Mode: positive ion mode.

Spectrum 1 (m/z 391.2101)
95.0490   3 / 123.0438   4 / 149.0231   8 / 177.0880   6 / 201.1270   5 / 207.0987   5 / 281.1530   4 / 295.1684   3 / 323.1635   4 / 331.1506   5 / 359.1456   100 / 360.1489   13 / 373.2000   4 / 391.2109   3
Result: Best ion formula, uncertain: C22H31O6+. Some main peaks are unassigned, so the spectrum may be mixed. Observed at 268 s.

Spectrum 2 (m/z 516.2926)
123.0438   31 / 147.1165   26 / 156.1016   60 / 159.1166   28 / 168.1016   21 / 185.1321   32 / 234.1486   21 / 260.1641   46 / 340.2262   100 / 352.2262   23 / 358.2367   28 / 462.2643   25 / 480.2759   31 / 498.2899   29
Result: Likely formula C29H41NO7 ([M+H]+, ion C29H42NO7+). Estimated probability 0.82. Observed at 268 s.
Peaks: 123.0438: C7H7O2+ | 147.1165: C11H15+ | 156.1016: C8H14NO2+ | 159.1166: C12H15+ | 168.1016: C9H14NO2+ | 185.1321: C14H17+ | 234.1486: C14H20NO2+ | 260.1641: C16H22NO2+ | 340.2262: C22H30NO2+ | 352.2262: C23H30NO2+ | 358.2367: C22H32NO3+ | 462.2643: C29H36NO4+

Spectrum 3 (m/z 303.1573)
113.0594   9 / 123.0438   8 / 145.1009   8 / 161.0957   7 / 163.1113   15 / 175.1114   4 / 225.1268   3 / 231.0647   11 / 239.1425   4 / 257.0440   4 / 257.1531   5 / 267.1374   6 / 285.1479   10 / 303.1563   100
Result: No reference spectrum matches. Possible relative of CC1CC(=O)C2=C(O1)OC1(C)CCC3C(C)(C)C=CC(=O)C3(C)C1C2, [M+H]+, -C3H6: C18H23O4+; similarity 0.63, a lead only. Ranked ion formulas (unconfirmed): C18H23O4+ 0.88. Assuming C18H23O4+: peaks explained: 285.1479 C18H21O3+, 267.1374 C18H19O2+, 257.1531 C17H21O2+, 239.1425 C17H19O+, 231.0647 C13H11O4+, 225.1268 C16H17O+, 175.1114 C12H15O+, 163.1113 C11H15O+, 161.0957 C11H13O+, 145.1009 C11H13+, 123.0438 C7H7O2+, 113.0594 C6H9O2+. Losses from the precursor: H2O to 285.1479, 2 H2O to 267.1374, CH2O2 to 257.1531, CH2O2 + H2O to 239.1425. Observed at 268 s.

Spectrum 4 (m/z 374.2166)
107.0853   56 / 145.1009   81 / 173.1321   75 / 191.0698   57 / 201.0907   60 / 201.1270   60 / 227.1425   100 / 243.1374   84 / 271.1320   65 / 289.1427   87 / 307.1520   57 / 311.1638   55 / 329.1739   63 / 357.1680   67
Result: Best ion formula, uncertain: C18H32NO7+. Estimated probability 0.60. Observed at 269 s.
Peaks: 107.0853: C8H11+ | 145.1009: C11H13+ | 173.1321: C13H17+ | 191.0698: C11H11O3+ | 201.0907: C13H13O2+ | 201.1270: C14H17O+ | 227.1425: C16H19O+ | 243.1374: C16H19O2+ | 271.1320: C17H19O3+ | 289.1427: C17H21O4+

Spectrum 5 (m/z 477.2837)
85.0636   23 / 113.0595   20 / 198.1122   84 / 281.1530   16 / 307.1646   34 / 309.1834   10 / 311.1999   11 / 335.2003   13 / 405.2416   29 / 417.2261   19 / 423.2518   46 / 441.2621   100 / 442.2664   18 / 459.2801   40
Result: Likely formula C27H40O7 ([M+H]+, ion C27H41O7+). This scan alone may not settle the call. Estimated probability 0.70. Observed at 269 s.
Peaks: 85.0636: C5H9O+ | 113.0595: C6H9O2+ | 311.1999: C21H27O2+ | 405.2416: C27H33O3+ | 417.2261: C24H33O6+ | 423.2518: C27H35O4+ | 441.2621: C27H37O5+

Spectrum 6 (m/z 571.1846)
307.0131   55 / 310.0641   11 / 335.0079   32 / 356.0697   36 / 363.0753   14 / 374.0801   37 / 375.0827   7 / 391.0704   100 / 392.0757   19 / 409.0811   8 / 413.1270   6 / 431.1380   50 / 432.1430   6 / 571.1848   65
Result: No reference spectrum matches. Ranked ion formulas (unconfirmed): C27H31N4O8S+ 0.18. Observed at 270 s.

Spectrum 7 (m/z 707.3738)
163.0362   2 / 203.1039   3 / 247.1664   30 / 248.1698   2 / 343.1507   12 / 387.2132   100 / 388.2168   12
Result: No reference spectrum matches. Ranked ion formulas (unconfirmed): C39H56NaO10+ 0.38. Observed at 271 s.

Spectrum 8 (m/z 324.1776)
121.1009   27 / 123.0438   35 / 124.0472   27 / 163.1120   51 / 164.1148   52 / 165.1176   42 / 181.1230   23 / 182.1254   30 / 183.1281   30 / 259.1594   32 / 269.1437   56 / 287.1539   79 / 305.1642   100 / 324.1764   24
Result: Best ion formula, uncertain: C15H27NNaO5+. This scan alone may not settle the call. Some main peaks are unassigned, so the spectrum may be mixed. Observed at 271 s.

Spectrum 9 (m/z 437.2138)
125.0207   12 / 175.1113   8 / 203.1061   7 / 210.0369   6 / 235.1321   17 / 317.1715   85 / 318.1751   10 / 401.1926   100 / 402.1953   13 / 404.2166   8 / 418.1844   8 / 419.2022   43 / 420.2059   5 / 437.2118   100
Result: Best ion formula, uncertain: C21H34NaO8+. Estimated probability 0.56. Observed at 271 s.
Peaks: 125.0207: C4H6NaO3+ | 175.1113: C12H15O+ | 203.1061: C13H15O2+ | 235.1321: C14H19O3+ | 317.1715: C17H26NaO4+ | 419.2022: C21H32NaO7+ | 437.2118: precursor

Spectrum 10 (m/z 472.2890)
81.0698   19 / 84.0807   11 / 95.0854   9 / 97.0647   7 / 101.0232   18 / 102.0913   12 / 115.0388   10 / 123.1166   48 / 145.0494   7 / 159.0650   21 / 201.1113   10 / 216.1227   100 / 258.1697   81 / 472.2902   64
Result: Best ion formula, uncertain: C24H42NO8+. This scan alone may not settle the call. Estimated probability 0.77. Observed at 272 s.
Peaks: 81.0698: C6H9+ | 84.0807: C5H10N+ | 95.0854: C7H11+ | 97.0647: C6H9O+ | 101.0232: C4H5O3+ | 102.0913: C5H12NO+ | 115.0388: C5H7O3+ | 123.1166: C9H15+ | 145.0494: C6H9O4+ | 159.0650: C7H11O4+ | 201.1113: C10H17O4+ | 216.1227: C10H18NO4+ | 258.1697: C13H24NO4+ | 472.2902: precursor

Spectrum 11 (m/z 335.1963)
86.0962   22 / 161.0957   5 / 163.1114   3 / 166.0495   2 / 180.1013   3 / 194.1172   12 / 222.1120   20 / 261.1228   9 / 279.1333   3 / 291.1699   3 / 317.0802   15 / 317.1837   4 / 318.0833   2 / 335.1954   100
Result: Likely formula C18H26N2O4 ([M+H]+, ion C18H27N2O4+). This scan alone may not settle the call. Estimated probability 0.72. Observed at 272 s.
Peaks: 86.0962: C5H12N+ | 161.0957: C11H13O+ | 163.1114: C11H15O+ | 166.0495: C8H8NO3+ | 180.1013: C10H14NO2+ | 194.1172: C11H16NO2+ | 222.1120: C12H16NO3+ | 261.1228: C14H17N2O3+ | 279.1333: C14H19N2O4+ | 291.1699: C16H23N2O3+ | 335.1954: precursor
Candidates for C18H26N2O4 [M+H]+, with the chance of each: Simplicilliumtide H, CCC(C)C(NC(C)=O)C(=O)N(C)C(Cc1ccccc1)C(=O)O (18%) | CC(=O)NC(CC(C)C)C(=O)N(C)C(Cc1ccccc1)C(=O)O (in silico) (4%) | other (78%)

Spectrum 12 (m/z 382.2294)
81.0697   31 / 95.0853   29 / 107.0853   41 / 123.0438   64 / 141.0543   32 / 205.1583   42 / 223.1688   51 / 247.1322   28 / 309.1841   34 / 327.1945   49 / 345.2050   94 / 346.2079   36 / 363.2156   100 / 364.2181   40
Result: Likely formula C21H32O6 ([M+H]+, ion C21H33O6+). What was isolated is the M+1 isotope of that ion. Estimated probability 0.81. Observed at 272 s.

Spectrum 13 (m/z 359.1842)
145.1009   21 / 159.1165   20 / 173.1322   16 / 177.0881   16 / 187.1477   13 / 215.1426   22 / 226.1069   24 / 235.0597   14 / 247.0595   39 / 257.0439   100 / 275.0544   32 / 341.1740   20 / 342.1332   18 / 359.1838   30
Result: Composition C21H27O5+; not identified further. Estimated probability 0.99. Observed at 272 s.
Peaks: 145.1009: C11H13+ | 159.1165: C12H15+ | 173.1322: C13H17+ | 187.1477: C14H19+ | 215.1426: C15H19O+ | 235.0597: C12H11O5+ | 247.0595: C13H11O5+ | 341.1740: C21H25O4+ | 359.1838: precursor

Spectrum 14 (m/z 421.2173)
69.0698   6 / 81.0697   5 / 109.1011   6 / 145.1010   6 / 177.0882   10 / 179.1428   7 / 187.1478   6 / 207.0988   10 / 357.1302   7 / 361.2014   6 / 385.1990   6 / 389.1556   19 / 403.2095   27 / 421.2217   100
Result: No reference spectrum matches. No confident formula. Small ions: 145.1010 C11H13+, 109.1011 C8H13+, 81.0697 C6H9+, 69.0698 C5H9+. Observed at 274 s.

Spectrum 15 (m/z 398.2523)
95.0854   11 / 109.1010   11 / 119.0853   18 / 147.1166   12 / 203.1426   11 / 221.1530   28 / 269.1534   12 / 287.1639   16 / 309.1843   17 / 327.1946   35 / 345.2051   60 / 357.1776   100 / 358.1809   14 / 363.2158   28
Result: Likely formula C21H32O6 ([M+NH4]+, ion C21H36NO6+). Estimated probability 0.94. Observed at 275 s.
Peaks: 95.0854: C7H11+ | 109.1010: C8H13+ | 119.0853: C9H11+ | 147.1166: C11H15+ | 203.1426: C14H19O+ | 221.1530: C14H21O2+ | 269.1534: C18H21O2+ | 287.1639: C18H23O3+ | 309.1843: C21H25O2+ | 327.1946: C21H27O3+ | 345.2051: C21H29O4+ | 363.2158: C21H31O5+

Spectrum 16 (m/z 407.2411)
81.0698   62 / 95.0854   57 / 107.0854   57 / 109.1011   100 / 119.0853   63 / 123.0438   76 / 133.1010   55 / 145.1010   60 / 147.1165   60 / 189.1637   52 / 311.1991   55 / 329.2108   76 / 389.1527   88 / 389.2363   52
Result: Likely formula C23H34O6 ([M+H]+, ion C23H35O6+). Estimated probability 0.79. Observed at 275 s.
Peaks: 81.0698: C6H9+ | 95.0854: C7H11+ | 107.0854: C8H11+ | 109.1011: C8H13+ | 119.0853: C9H11+ | 123.0438: C7H7O2+ | 133.1010: C10H13+ | 145.1010: C11H13+ | 147.1165: C11H15+ | 189.1637: C14H21+ | 311.1991: C21H27O2+ | 329.2108: C21H29O3+

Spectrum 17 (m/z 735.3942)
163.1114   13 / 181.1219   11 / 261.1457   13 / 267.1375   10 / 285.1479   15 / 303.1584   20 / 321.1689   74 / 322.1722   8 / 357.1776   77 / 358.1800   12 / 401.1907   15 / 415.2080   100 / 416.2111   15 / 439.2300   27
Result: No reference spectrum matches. No confident formula. Small ions: 163.1114 C11H15O+. Observed at 276 s.

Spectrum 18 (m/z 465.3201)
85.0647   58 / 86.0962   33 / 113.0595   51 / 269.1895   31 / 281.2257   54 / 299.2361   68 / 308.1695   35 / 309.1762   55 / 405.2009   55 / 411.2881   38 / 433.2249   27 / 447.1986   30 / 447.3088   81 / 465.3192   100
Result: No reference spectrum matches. No confident formula. Losses from the precursor: H2O to 447.3088, 3 H2O to 411.2881. Small ions: 113.0595 C6H9O2+, 86.0962 C5H12N+, 85.0647 C5H9O+. Possible markers: 86.0962 (leucine or isoleucine immonium). Observed at 277 s.

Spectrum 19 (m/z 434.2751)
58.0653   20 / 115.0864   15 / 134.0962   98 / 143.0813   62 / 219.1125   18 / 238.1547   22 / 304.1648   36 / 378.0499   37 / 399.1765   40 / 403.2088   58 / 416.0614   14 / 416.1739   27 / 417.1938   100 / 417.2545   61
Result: Likely formula C22H32N4O4 ([M+NH4]+, ion C22H36N5O4+). Observed at 277 s.

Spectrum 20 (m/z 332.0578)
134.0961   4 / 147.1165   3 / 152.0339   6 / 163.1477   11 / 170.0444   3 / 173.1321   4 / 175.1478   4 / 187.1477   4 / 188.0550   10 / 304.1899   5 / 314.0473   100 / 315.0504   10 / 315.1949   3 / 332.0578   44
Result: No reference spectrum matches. Ranked ion formulas (unconfirmed): C16H14NO5S+ 0.84. The first would be C16H13NO5S as [M+H]+. Assuming C16H14NO5S+: main product ions: 314.0473 C16H12NO4S+, 152.0339 C7H6NO3+. Losses from the precursor: H2O to 314.0473. Observed at 278 s.

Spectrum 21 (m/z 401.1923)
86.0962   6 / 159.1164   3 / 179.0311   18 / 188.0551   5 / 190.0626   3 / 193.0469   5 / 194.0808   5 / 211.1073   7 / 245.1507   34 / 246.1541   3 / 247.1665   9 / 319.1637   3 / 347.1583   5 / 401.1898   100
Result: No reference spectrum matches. No confident formula. Small ions: 159.1164 C12H15+, 86.0962 C5H12N+. Possible markers: 86.0962 (leucine or isoleucine immonium). Observed at 279 s.

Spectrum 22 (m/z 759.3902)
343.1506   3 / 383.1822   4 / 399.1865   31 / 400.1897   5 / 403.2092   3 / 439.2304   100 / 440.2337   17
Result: Best ion formula, uncertain: C39H60NaO13+. This ion alone may not settle the call. Estimated probability 0.71. Observed at 279 s.
Peaks: 399.1865: C16H31O11+

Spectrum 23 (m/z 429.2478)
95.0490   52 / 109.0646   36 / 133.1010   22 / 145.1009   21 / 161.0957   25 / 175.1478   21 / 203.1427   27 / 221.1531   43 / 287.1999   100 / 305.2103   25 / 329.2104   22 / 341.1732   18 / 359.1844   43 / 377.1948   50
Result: Likely formula C22H36O8 ([M+H]+, ion C22H37O8+). Estimated probability 0.85. Observed at 279 s.
Peaks: 95.0490: C6H7O+ | 109.0646: C7H9O+ | 133.1010: C10H13+ | 145.1009: C11H13+ | 161.0957: C11H13O+ | 175.1478: C13H19+ | 203.1427: C14H19O+ | 221.1531: C14H21O2+ | 287.1999: C19H27O2+ | 305.2103: C19H29O3+ | 329.2104: C21H29O3+ | 341.1732: C21H25O4+ | 359.1844: C21H27O5+ | 377.1948: C21H29O6+

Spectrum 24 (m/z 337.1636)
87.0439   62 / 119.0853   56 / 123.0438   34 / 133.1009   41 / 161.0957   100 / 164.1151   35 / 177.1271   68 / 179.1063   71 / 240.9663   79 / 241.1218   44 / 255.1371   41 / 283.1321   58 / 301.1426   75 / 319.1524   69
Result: Likely formula C18H24O6 ([M+H]+, ion C18H25O6+). Estimated probability 0.72. Observed at 279 s.
Peaks: 87.0439: C4H7O2+ | 119.0853: C9H11+ | 123.0438: C7H7O2+ | 133.1009: C10H13+ | 161.0957: C11H13O+ | 177.1271: C12H17O+ | 179.1063: C11H15O2+ | 241.1218: C16H17O2+ | 255.1371: C17H19O2+ | 283.1321: C18H19O3+ | 301.1426: C18H21O4+ | 319.1524: C18H23O5+
Candidates for C18H24O6 [M+H]+, with the chance of each: Dihydrotetrodecamycin, CC1OC(=O)C2=C1OC1C(O)C3(O)CCCCC3C(C)(C2=O)C1C (5%) | CC(CCC(=O)O)C1=CCC2(C)OC3=C(CC12)C(=O)C(O)CC3O (in silico) (3%) | other (92%)

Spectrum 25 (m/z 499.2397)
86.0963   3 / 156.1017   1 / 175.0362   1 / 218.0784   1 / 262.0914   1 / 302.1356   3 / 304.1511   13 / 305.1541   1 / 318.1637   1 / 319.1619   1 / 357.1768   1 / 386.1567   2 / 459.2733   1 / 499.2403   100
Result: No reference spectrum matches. No confident formula. Small ions: 156.1017 C8H14NO2+, 86.0963 C5H12N+. Possible markers: 86.0963 (leucine or isoleucine immonium). Observed at 279 s.

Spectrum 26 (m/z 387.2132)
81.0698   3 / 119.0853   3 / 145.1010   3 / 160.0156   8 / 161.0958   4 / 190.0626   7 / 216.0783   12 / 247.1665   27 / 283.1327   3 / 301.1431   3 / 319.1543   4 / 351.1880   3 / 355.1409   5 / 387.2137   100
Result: Tentatively Tetrahydrocortisone, CC12CCC(O)CC1CCC1C2C(=O)CC2(C)C1CCC2(O)C(=O)CO (C21H32O5, [M+Na]+). Estimated probability 0.57. Observed at 279 s.
Peaks: 81.0698: C6H9+ | 119.0853: C9H11+ | 145.1010: C11H13+ | 161.0958: C11H13O+ | 190.0626: C11H10O3+• | 247.1665: C14H24NaO2+ | 387.2137: precursor
Candidates for C21H32O5 [M+Na]+, with the chance of each: Tetrahydrocortisone, CC12CCC(O)CC1CCC1C2C(=O)CC2(C)C1CCC2(O)C(=O)CO (57%) | other (43%)

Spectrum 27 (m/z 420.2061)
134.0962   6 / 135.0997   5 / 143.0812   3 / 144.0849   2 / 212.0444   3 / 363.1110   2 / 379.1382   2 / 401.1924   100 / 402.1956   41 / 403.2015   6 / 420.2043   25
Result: Likely formula C21H32O7 ([M+Na]+, ion C21H32NaO7+). What was isolated is the M+1 isotope of that ion. Estimated probability 0.74. Observed at 280 s.

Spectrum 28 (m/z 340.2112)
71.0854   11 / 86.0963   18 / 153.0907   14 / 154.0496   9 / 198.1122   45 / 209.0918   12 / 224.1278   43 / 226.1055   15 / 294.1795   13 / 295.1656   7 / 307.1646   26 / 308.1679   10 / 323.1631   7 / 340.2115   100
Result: Likely formula C18H29NO5 ([M+H]+, ion C18H30NO5+). Estimated probability 0.78. Observed at 281 s.
Peaks: 71.0854: C5H11+ | 86.0963: C5H12N+ | 153.0907: C9H13O2+ | 154.0496: C7H8NO3+ | 198.1122: C10H16NO3+ | 224.1278: C12H18NO3+ | 340.2115: precursor

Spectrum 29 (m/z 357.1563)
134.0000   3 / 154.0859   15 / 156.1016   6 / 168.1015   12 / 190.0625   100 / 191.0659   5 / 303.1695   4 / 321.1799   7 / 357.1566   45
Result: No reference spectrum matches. Ranked ion formulas (unconfirmed): C16H26N2O5P+ 0.32. Small ions: 156.1016 C8H14NO2+, 154.0859 C8H12NO2+. Observed at 281 s.

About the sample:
Organism or sample type: Alternaria
MS platform: Q Exactive
Preparation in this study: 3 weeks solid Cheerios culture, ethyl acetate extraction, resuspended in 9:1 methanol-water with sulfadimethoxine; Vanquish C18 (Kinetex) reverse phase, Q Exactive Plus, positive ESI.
Time: 3 weeks
Method: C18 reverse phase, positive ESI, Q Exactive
Material: fungal culture extract
Extract: ethyl acetate
Data set: Chemical and Genetic Fungal Diversity
Keywords: LCMS, ALTERNARIA
